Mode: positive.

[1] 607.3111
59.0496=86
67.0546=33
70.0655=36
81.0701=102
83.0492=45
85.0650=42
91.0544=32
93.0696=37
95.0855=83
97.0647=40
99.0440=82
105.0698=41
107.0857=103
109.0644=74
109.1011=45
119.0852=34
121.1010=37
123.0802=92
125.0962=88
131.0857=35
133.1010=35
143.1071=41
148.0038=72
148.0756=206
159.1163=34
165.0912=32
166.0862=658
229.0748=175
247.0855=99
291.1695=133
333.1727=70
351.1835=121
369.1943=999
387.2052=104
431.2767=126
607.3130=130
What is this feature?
Ion formula probably C33H43N4O7+. Likely class: Tetrapyrroles and derivatives. A better scan would help confirm this. Retention 186 s.
Assigned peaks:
607.3130 = C33H43N4O7+ precursor
387.2052 = C25H27N2O2+
369.1943 = C25H25N2O+
291.1695 = C16H23N2O3+
247.0855 = C16H11N2O+
229.0748 = C16H9N2+
166.0862 = C9H12NO2+
148.0756 = C9H10NO+
143.1071 = C8H15O2+
125.0962 = C8H13O+
123.0802 = C8H11O+
109.1011 = C8H13+
109.0644 = C7H9O+
107.0857 = C8H11+
105.0698 = C8H9+
99.0440 = C5H7O2+
95.0855 = C7H11+
85.0650 = C5H9O+
83.0492 = C5H7O+
81.0701 = C6H9+
59.0496 = C3H7O+

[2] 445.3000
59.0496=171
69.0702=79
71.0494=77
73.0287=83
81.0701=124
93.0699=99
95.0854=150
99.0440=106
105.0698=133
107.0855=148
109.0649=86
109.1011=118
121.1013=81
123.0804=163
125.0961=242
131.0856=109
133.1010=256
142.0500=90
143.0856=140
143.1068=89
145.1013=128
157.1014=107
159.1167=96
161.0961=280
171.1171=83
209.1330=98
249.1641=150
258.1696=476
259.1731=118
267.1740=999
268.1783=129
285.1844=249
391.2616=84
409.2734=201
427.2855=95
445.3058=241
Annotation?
By mass alone: 171.1171 C13H15+, 159.1167 C12H15+, 157.1014 C12H13+, 145.1013 C11H13+, 143.1068 C8H15O2+, 143.0856 C11H11+, 142.0500 C6H8NO3+, 133.1010 C10H13+, 131.0856 C10H11+, 121.1013 C9H13+, 109.1011 C8H13+, 109.0649 C7H9O+, 107.0855 C8H11+, 105.0698 C8H9+, 95.0854 C7H11+, 93.0699 C7H9+, 81.0701 C6H9+, 73.0287 C3H5O2+, 71.0494 C4H7O+, 69.0702 C5H9+, 59.0496 C3H7O+. Ranked ion formulas (unconfirmed): C21H41N4O6+ (score 0.08, explains 87%). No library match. Retention 186 s.

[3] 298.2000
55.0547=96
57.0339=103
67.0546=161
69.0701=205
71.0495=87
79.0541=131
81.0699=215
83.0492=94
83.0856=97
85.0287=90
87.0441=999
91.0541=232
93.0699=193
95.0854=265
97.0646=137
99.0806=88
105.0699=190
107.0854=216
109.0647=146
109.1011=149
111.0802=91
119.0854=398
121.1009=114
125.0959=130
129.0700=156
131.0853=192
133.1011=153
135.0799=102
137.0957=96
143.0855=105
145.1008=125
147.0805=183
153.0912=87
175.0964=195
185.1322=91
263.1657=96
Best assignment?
Ion C16H28NO4+, likely [M+NH4]+ of C16H24O4; structure open. Retention 192 s.
Assigned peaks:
185.1322 = C14H17+
175.0964 = C8H15O4+
153.0912 = C9H13O2+
147.0805 = C10H11O+
145.1008 = C11H13+
143.0855 = C11H11+
137.0957 = C9H13O+
135.0799 = C9H11O+
133.1011 = C10H13+
131.0853 = C10H11+
129.0700 = C10H9+
125.0959 = C8H13O+
121.1009 = C9H13+
119.0854 = C9H11+
111.0802 = C7H11O+
109.1011 = C8H13+
109.0647 = C7H9O+
107.0854 = C8H11+
105.0699 = C8H9+
99.0806 = C6H11O+
97.0646 = C6H9O+
95.0854 = C7H11+
93.0699 = C7H9+
91.0541 = C7H7+
87.0441 = C4H7O2+
85.0287 = C4H5O2+
83.0856 = C6H11+
83.0492 = C5H7O+
81.0699 = C6H9+
79.0541 = C6H7+
71.0495 = C4H7O+
69.0701 = C5H9+
67.0546 = C5H7+
57.0339 = C3H5O+
55.0547 = C4H7+

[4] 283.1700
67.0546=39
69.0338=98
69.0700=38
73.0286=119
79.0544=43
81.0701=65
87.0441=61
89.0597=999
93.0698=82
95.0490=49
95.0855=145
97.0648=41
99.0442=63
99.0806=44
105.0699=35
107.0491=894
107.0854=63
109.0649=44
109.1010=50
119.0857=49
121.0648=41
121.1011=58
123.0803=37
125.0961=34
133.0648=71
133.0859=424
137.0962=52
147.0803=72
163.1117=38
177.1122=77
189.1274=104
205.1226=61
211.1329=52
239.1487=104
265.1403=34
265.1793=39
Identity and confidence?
Composition C19H23O2+; not identified further. A better scan would help confirm this. Retention 194 s.
Assigned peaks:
205.1226 = C13H17O2+ (C6H6 lost)
189.1274 = C13H17O+ (C6H6O lost)
147.0803 = C10H11O+
137.0962 = C9H13O+
133.0648 = C9H9O+
121.1011 = C9H13+
121.0648 = C8H9O+
119.0857 = C9H11+
109.1010 = C8H13+
109.0649 = C7H9O+
107.0854 = C8H11+
107.0491 = C7H7O+
99.0806 = C6H11O+
99.0442 = C5H7O2+
97.0648 = C6H9O+
95.0855 = C7H11+
95.0490 = C6H7O+
93.0698 = C7H9+
87.0441 = C4H7O2+
81.0701 = C6H9+
79.0544 = C6H7+
73.0286 = C3H5O2+
69.0338 = C4H5O+

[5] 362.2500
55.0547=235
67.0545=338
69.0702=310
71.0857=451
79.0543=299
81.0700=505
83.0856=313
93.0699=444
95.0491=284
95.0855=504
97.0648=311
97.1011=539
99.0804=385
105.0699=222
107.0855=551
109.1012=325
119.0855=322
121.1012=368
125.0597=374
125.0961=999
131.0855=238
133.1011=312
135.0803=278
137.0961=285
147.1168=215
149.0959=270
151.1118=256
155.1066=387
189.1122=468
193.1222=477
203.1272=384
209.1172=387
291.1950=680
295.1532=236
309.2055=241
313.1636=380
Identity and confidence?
Ion formula probably C16H37NNaO6+. Another ion of the same compound would help confirm this. Retention 194 s.
Assigned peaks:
193.1222 = C12H17O2+
189.1122 = C9H17O4+
155.1066 = C9H15O2+
151.1118 = C10H15O+
149.0959 = C10H13O+
147.1168 = C11H15+
137.0961 = C9H13O+
135.0803 = C9H11O+
133.1011 = C10H13+
131.0855 = C10H11+
125.0961 = C8H13O+
125.0597 = C7H9O2+
121.1012 = C9H13+
119.0855 = C9H11+
109.1012 = C8H13+
107.0855 = C8H11+
105.0699 = C8H9+
99.0804 = C6H11O+
97.1011 = C7H13+
97.0648 = C6H9O+
95.0855 = C7H11+
95.0491 = C6H7O+
93.0699 = C7H9+
83.0856 = C6H11+
81.0700 = C6H9+
79.0543 = C6H7+
71.0857 = C5H11+
69.0702 = C5H9+
67.0545 = C5H7+
55.0547 = C4H7+

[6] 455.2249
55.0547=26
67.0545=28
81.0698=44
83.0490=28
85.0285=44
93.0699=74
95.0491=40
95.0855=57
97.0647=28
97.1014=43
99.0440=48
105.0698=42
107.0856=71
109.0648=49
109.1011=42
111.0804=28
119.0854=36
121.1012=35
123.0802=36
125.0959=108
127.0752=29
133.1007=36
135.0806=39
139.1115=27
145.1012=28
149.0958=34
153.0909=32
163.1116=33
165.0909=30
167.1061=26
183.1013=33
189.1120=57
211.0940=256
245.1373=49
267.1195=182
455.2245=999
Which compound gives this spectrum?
Ion formula probably C21H36NaO9+. Retention 190 s.
Assigned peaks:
455.2245 = C21H36NaO9+ precursor
267.1195 = C12H20NaO5+
211.0940 = C9H16NaO4+
189.1120 = C9H17O4+
183.1013 = C10H15O3+
167.1061 = C10H15O2+
165.0909 = C10H13O2+
163.1116 = C11H15O+
153.0909 = C9H13O2+
149.0958 = C10H13O+
145.1012 = C11H13+
139.1115 = C9H15O+
135.0806 = C9H11O+
133.1007 = C10H13+
127.0752 = C7H11O2+
125.0959 = C8H13O+
123.0802 = C8H11O+
121.1012 = C9H13+
119.0854 = C9H11+
111.0804 = C7H11O+
109.1011 = C8H13+
109.0648 = C7H9O+
107.0856 = C8H11+
105.0698 = C8H9+
99.0440 = C5H7O2+
97.1014 = C7H13+
97.0647 = C6H9O+
95.0855 = C7H11+
95.0491 = C6H7O+
93.0699 = C7H9+
85.0285 = C4H5O2+
83.0490 = C5H7O+
81.0698 = C6H9+
67.0545 = C5H7+
55.0547 = C4H7+

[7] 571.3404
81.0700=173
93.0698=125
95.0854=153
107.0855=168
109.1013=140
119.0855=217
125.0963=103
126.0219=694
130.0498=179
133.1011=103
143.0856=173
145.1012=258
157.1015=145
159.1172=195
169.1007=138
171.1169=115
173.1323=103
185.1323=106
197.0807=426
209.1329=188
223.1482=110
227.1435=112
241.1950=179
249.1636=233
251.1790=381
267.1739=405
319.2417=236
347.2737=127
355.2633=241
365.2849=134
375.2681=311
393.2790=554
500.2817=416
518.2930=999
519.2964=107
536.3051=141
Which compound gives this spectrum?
Ion formula probably C29H51N2O7S+. A better scan would help confirm this. Retention 183 s.
Assigned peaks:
536.3051 = C29H46NO6S+ (H2O + NH3 lost)
518.2930 = C29H44NO5S+ (2 H2O + NH3 lost)
500.2817 = C29H42NO4S+ (H9NO3 lost)
355.2633 = C24H35O2+
319.2417 = C16H35N2O2S+
241.1950 = C18H25+
227.1435 = C16H19O+
197.0807 = C10H13O4+
185.1323 = C14H17+
173.1323 = C13H17+
171.1169 = C13H15+
169.1007 = C13H13+
159.1172 = C12H15+
157.1015 = C12H13+
145.1012 = C11H13+
143.0856 = C11H11+
133.1011 = C10H13+
130.0498 = C5H8NO3+
126.0219 = C2H8NO3S+
125.0963 = C8H13O+
119.0855 = C9H11+
109.1013 = C8H13+
107.0855 = C8H11+
95.0854 = C7H11+
93.0698 = C7H9+
81.0700 = C6H9+

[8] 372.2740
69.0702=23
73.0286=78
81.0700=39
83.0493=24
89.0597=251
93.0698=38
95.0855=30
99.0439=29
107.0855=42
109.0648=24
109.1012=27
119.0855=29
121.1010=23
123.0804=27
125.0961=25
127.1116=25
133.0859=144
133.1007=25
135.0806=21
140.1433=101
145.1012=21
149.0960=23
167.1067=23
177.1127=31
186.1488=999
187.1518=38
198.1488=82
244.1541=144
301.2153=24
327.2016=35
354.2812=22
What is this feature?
Ion formula probably C20H38NO5+. A better scan would help confirm this. Retention 187 s.
Assigned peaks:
244.1541 = C12H22NO4+
198.1488 = C11H20NO2+
186.1488 = C10H20NO2+
107.0855 = C8H11+
73.0286 = C3H5O2+

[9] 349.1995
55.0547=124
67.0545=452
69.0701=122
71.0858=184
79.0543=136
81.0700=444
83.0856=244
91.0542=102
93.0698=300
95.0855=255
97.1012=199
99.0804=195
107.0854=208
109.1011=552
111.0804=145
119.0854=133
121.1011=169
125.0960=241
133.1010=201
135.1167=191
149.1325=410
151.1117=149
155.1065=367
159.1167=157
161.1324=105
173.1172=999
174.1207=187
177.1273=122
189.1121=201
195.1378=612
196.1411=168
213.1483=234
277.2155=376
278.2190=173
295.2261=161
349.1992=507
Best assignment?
Ion formula probably C20H29O5+. A better scan would help confirm this. Retention 183 s.
Assigned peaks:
349.1992 = C20H29O5+ precursor
277.2155 = C18H29O2+ (C2O3 lost)
213.1483 = C12H21O3+
195.1378 = C12H19O2+
189.1121 = C9H17O4+
177.1273 = C12H17O+
173.1172 = C9H17O3+
161.1324 = C12H17+
159.1167 = C12H15+
155.1065 = C9H15O2+
151.1117 = C10H15O+
149.1325 = C11H17+
135.1167 = C10H15+
133.1010 = C10H13+
125.0960 = C8H13O+
121.1011 = C9H13+
119.0854 = C9H11+
111.0804 = C7H11O+
109.1011 = C8H13+
107.0854 = C8H11+
99.0804 = C6H11O+
97.1012 = C7H13+
95.0855 = C7H11+
93.0698 = C7H9+
91.0542 = C7H7+
83.0856 = C6H11+
81.0700 = C6H9+
79.0543 = C6H7+
71.0858 = C5H11+
69.0701 = C5H9+
67.0545 = C5H7+
55.0547 = C4H7+

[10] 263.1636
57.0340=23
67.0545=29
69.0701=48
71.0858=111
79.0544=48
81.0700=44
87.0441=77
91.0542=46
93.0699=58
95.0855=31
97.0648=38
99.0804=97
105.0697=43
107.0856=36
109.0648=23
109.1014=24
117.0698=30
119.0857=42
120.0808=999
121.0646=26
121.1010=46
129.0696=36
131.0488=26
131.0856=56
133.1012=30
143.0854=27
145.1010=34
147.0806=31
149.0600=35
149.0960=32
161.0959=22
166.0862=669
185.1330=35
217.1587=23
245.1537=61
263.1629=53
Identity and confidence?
By mass alone: 131.0856 C10H11+, 93.0699 C7H9+, 87.0441 C4H7O2+, 71.0858 C5H11+. No formula scored well. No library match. Retention 192 s.

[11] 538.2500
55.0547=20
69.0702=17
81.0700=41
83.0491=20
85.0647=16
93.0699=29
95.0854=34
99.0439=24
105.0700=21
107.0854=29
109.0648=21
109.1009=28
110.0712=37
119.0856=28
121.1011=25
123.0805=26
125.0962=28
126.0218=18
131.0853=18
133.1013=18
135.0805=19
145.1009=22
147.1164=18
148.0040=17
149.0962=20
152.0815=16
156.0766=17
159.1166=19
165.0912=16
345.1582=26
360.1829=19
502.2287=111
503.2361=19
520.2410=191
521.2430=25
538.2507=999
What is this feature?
Losses from the precursor: H2O to 520.2410, 2 H2O to 502.2287. By mass alone: 159.1166 C12H15+, 156.0766 C6H10N3O2+, 152.0815 C7H10N3O+, 149.0962 C10H13O+, 147.1164 C11H15+, 145.1009 C11H13+, 133.1013 C10H13+, 131.0853 C10H11+, 125.0962 C8H13O+, 123.0805 C8H11O+, 121.1011 C9H13+, 119.0856 C9H11+, 109.1009 C8H13+, 107.0854 C8H11+, 105.0700 C8H9+, 95.0854 C7H11+, 93.0699 C7H9+, 81.0700 C6H9+, 69.0702 C5H9+, 55.0547 C4H7+. Ranked ion formulas (unconfirmed): C24H36N5O9+ (score 0.21, explains 96%). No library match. Retention 191 s.

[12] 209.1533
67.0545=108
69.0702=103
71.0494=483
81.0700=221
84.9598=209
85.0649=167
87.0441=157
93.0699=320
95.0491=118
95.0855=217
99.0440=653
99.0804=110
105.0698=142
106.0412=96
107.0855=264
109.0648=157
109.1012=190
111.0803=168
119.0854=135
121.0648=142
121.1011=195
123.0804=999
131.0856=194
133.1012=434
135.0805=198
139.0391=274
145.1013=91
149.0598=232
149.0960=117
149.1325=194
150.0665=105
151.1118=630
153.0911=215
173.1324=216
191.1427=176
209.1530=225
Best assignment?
Ion C13H21O2+, likely [M+H]+ of C13H20O2; structure open. Retention 192 s.
Assigned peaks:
209.1530 = C13H21O2+ precursor
191.1427 = C13H19O+ (H2O lost)
173.1324 = C13H17+ (2 H2O lost)
153.0911 = C9H13O2+ (C4H8 lost)
151.1118 = C10H15O+ (C3H6O lost)
149.1325 = C11H17+ (C2H4O2 lost)
149.0960 = C10H13O+ (C3H8O lost)
145.1013 = C11H13+ (C2H8O2 lost)
135.0805 = C9H11O+ (C4H10O lost)
133.1012 = C10H13+ (C3H8O2 lost)
131.0856 = C10H11+ (C3H10O2 lost)
123.0804 = C8H11O+ (C5H10O lost)
121.1011 = C9H13+ (C4H8O2 lost)
121.0648 = C8H9O+ (C5H12O lost)
119.0854 = C9H11+ (C4H10O2 lost)
111.0803 = C7H11O+ (C6H10O lost)
109.1012 = C8H13+
109.0648 = C7H9O+
107.0855 = C8H11+
105.0698 = C8H9+
99.0804 = C6H11O+
99.0440 = C5H7O2+
95.0855 = C7H11+
95.0491 = C6H7O+
93.0699 = C7H9+
87.0441 = C4H7O2+
85.0649 = C5H9O+
81.0700 = C6H9+
71.0494 = C4H7O+
69.0702 = C5H9+
67.0545 = C5H7+
Chance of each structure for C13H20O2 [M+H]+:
CC(=O)C=CC12OC1(C)CCCC2(C)C (0.11)
3,5,5-trimethyl-4-(3-oxobutyl)cyclohex-2-en-1-one, CC(=O)CCC1C(C)=CC(=O)CC1(C)C (0.09)
something else (0.80)

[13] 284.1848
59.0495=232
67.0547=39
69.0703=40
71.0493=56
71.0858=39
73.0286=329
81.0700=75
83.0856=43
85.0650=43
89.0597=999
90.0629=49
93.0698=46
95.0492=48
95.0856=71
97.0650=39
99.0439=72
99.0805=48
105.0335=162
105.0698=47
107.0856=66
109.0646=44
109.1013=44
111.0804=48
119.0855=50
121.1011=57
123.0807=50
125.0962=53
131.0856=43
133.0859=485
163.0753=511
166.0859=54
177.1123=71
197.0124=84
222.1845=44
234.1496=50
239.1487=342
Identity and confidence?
Ion C15H26NO4+, likely [M+NH4]+ of C15H22O4; structure open. A better scan would help confirm this. Retention 183 s.
Assigned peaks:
234.1496 = C14H20NO2+ (CH6O2 lost)
222.1845 = C14H24NO+ (CH2O3 lost)
166.0859 = C9H12NO2+
131.0856 = C10H11+
125.0962 = C8H13O+
123.0807 = C8H11O+
121.1011 = C9H13+
119.0855 = C9H11+
111.0804 = C7H11O+
109.1013 = C8H13+
109.0646 = C7H9O+
107.0856 = C8H11+
105.0698 = C8H9+
105.0335 = C7H5O+
99.0805 = C6H11O+
99.0439 = C5H7O2+
95.0856 = C7H11+
95.0492 = C6H7O+
93.0698 = C7H9+
85.0650 = C5H9O+
83.0856 = C6H11+
81.0700 = C6H9+
73.0286 = C3H5O2+
71.0493 = C4H7O+
69.0703 = C5H9+
59.0495 = C3H7O+

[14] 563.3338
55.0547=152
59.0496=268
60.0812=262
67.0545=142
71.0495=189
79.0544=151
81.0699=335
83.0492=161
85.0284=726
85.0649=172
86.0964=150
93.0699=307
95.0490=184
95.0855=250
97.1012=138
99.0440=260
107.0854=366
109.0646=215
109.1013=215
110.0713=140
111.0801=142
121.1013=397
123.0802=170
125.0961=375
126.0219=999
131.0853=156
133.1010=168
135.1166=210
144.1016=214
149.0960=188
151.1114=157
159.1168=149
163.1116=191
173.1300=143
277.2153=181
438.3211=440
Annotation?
Ion C27H51N2O8S+, likely [M+H]+ of C27H50N2O8S; structure open. Retention 191 s.
Assigned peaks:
438.3211 = C25H44NO5+
277.2153 = C18H29O2+
163.1116 = C11H15O+
159.1168 = C12H15+
151.1114 = C10H15O+
149.0960 = C10H13O+
144.1016 = C7H14NO2+
135.1166 = C10H15+
133.1010 = C10H13+
131.0853 = C10H11+
126.0219 = C2H8NO3S+
125.0961 = C8H13O+
123.0802 = C8H11O+
121.1013 = C9H13+
111.0801 = C7H11O+
109.1013 = C8H13+
109.0646 = C7H9O+
107.0854 = C8H11+
99.0440 = C5H7O2+
97.1012 = C7H13+
95.0855 = C7H11+
95.0490 = C6H7O+
93.0699 = C7H9+
86.0964 = C5H12N+
85.0649 = C5H9O+
85.0284 = C4H5O2+
83.0492 = C5H7O+
81.0699 = C6H9+
79.0544 = C6H7+
71.0495 = C4H7O+
67.0545 = C5H7+
60.0812 = C3H10N+
59.0496 = C3H7O+
55.0547 = C4H7+
Chance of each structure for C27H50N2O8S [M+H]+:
C[N+](C)(C)CC(CC(=O)[O-])OC(=O)CCCCCCCC=CCCCCCCCC(=O)NCCS(=O)(=O)O (in silico) (0.19)
something else (0.81)

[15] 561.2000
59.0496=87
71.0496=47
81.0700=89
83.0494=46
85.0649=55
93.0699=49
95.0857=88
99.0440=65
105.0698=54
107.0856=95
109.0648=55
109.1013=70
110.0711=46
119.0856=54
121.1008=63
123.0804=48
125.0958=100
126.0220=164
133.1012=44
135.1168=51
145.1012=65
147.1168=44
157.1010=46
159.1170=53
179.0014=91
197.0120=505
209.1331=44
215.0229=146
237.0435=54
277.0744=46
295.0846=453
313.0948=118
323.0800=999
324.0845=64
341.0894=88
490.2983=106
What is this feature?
By mass alone: 159.1170 C12H15+, 145.1012 C11H13+, 135.1168 C10H15+, 121.1008 C9H13+, 119.0856 C9H11+, 109.1013 C8H13+, 107.0856 C8H11+, 105.0698 C8H9+, 95.0857 C7H11+, 85.0649 C5H9O+, 81.0700 C6H9+, 59.0496 C3H7O+. No formula scored well. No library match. Retention 186 s.

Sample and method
Source given for the study: environmental samples
Acquired on: Q Exactive
Preparation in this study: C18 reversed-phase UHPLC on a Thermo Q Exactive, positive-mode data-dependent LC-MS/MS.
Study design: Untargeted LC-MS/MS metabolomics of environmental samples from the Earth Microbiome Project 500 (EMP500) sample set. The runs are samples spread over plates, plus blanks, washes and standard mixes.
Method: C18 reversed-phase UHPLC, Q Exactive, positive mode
Study: EMP 500 Metabolomics
